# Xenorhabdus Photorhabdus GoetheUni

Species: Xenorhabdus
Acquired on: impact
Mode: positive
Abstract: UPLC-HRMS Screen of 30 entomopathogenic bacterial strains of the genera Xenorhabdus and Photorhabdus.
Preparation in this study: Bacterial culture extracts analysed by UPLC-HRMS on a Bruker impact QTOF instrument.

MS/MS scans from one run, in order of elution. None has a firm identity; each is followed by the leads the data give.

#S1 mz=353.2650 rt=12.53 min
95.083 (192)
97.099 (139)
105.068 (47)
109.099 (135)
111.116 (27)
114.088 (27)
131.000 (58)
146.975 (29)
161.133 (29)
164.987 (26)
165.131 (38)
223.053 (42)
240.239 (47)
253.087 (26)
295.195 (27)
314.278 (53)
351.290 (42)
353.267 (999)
Tentative composition C19H38NaO4+. Another ion of the same compound would help confirm this.

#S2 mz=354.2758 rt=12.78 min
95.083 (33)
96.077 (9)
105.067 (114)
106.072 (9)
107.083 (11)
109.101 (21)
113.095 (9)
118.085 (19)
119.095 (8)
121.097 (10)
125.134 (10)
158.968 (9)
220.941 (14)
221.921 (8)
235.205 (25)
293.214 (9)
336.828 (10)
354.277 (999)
Tentative composition C24H36NO+. A better scan would help confirm this.
Annotated peaks: 354.277 = precursor; 235.205 = C16H27O+ (loss of C8H9N); 113.095 = C7H13O+; 109.101 = C8H13+; 107.083 = C8H11+; 105.067 = C8H9+; 95.083 = C7H11+

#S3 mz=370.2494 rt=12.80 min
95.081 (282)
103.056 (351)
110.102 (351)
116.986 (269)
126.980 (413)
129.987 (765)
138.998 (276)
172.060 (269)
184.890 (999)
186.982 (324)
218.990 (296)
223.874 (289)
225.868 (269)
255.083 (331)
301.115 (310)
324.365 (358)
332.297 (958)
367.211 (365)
Tentative composition C22H37KNO+. Another ion of the same compound would help confirm this.

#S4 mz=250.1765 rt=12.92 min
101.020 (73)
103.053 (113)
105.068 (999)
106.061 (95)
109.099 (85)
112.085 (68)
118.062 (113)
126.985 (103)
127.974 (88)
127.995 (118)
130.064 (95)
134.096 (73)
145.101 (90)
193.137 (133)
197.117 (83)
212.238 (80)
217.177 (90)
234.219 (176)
Formula candidates: C15H24NO2+ (41% of fragment height). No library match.

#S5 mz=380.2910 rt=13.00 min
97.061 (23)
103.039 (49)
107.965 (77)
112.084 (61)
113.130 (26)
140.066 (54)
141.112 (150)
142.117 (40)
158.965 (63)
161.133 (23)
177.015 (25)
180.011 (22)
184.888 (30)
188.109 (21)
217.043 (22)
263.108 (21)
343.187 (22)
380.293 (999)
Composition C24H39NNaO+; not identified further. Another ion of the same compound would help confirm this.

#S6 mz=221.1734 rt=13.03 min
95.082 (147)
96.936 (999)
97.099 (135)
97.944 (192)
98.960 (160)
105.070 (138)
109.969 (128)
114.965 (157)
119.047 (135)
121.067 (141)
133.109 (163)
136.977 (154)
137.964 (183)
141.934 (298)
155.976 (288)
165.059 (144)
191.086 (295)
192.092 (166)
No confident formula. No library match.

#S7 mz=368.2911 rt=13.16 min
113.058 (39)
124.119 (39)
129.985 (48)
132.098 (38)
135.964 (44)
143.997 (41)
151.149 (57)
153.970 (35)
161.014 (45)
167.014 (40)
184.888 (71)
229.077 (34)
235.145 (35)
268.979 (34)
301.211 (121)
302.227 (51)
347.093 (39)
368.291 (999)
Composition C23H39NNaO+; not identified further. Another ion of the same compound would help confirm this.

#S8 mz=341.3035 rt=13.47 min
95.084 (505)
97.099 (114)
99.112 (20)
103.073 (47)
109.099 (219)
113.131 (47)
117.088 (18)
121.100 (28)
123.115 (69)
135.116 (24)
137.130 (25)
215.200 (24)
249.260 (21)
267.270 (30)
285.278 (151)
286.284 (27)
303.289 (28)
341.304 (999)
Tentative composition C21H41O3+.
Annotated peaks: 341.304 = precursor; 303.289 = C18H39O3+ (loss of C3H2); 285.278 = C18H37O2+ (loss of C3H4O); 215.200 = C13H27O2+ (loss of C8H14O); 137.130 = C10H17+; 135.116 = C10H15+; 123.115 = C9H15+; 121.100 = C9H13+; 113.131 = C8H17+; 109.099 = C8H13+; 103.073 = C5H11O2+; 97.099 = C7H13+; 95.084 = C7H11+

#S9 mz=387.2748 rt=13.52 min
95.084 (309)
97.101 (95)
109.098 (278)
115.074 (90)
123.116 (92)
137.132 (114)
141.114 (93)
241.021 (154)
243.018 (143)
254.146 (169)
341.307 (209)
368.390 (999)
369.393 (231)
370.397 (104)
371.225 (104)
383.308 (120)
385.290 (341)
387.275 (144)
Small ions: 137.132 C10H17+, 123.116 C9H15+, 97.101 C7H13+. No confident formula. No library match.

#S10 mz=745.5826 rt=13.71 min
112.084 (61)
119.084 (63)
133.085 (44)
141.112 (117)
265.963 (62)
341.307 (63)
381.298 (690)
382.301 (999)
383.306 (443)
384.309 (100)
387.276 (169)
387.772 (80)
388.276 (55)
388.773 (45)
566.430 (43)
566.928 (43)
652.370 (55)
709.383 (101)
Formula candidates: C41H82N2O7P+ (72% of fragment height). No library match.

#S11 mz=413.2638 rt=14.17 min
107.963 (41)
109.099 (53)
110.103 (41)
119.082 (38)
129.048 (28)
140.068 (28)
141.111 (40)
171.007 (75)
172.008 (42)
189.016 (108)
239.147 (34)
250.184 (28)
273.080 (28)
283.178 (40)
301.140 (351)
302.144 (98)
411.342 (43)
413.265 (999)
[M+Na]+ of C24H38O4; a weak lead is Diisooctyl phthalate, CC(C)CCCCCOC(=O)c1ccccc1C(=O)OCCCCCC(C)C or something close to it.

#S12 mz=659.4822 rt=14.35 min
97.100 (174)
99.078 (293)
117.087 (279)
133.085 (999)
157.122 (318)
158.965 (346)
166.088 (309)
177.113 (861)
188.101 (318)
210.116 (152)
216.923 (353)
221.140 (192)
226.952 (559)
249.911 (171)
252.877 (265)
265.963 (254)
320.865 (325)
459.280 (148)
Small ions: 97.100 C7H13+. No confident formula. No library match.

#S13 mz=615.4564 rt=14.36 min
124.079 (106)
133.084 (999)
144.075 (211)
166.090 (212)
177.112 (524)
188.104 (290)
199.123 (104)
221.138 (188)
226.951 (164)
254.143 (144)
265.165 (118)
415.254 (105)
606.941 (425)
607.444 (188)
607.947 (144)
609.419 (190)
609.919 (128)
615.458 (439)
No confident formula. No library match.

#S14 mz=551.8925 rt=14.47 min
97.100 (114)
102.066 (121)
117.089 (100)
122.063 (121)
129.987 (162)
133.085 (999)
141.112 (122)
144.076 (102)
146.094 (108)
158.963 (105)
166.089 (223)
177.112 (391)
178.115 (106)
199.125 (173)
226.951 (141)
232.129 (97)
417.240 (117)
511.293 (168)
Small ions: 97.100 C7H13+. No confident formula. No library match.

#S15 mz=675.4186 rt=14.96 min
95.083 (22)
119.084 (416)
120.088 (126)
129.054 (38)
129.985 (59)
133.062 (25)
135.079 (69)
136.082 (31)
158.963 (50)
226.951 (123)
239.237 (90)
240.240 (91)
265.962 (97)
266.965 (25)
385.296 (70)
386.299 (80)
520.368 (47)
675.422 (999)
Likely formula C40H60O7 ([M+Na]+, ion C40H60NaO7+). Another ion of the same compound would help confirm this.
Annotated peaks: 675.422 = precursor; 239.237 = C16H31O+; 135.079 = C9H11O+; 129.054 = C6H9O3+
